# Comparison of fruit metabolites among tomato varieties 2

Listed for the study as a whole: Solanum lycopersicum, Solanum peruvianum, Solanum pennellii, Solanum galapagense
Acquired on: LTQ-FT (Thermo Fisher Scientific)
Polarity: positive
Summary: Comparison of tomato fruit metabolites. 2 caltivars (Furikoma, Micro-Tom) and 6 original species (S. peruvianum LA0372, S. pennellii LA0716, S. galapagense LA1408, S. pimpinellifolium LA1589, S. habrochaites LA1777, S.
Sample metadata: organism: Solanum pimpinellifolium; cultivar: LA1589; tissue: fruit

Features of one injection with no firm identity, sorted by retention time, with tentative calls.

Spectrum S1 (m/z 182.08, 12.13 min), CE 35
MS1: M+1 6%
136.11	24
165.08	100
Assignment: Composition C9H12NO3+; not identified further. This scan alone may not settle the call.

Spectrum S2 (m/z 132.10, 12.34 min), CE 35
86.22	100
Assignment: Tentative composition C6H14NO2+. This scan alone may not settle the call.

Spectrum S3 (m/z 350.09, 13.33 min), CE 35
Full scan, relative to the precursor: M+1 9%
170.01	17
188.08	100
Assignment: C13H20NO8S+; most likely C13H19NO8S as [M+H]+. No structure assigned. This scan alone may not settle the call.

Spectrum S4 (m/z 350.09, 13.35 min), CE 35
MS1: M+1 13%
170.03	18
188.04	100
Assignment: C13H20NO8S+; most likely C13H19NO8S as [M+H]+. No structure assigned.

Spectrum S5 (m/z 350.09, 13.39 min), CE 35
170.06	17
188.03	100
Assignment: C13H20NO8S+; most likely C13H19NO8S as [M+H]+. No structure assigned. This scan alone may not settle the call.

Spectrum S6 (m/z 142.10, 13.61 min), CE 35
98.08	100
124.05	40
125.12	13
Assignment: Tentative composition C6H12N3O+. This scan alone may not settle the call.

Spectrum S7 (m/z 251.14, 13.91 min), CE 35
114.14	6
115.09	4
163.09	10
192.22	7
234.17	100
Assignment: Tentative composition C13H19N2O3+. This scan alone may not settle the call.

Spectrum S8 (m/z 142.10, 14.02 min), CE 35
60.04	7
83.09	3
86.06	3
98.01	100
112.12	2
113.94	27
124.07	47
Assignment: Tentative composition C6H12N3O+. This scan alone may not settle the call.
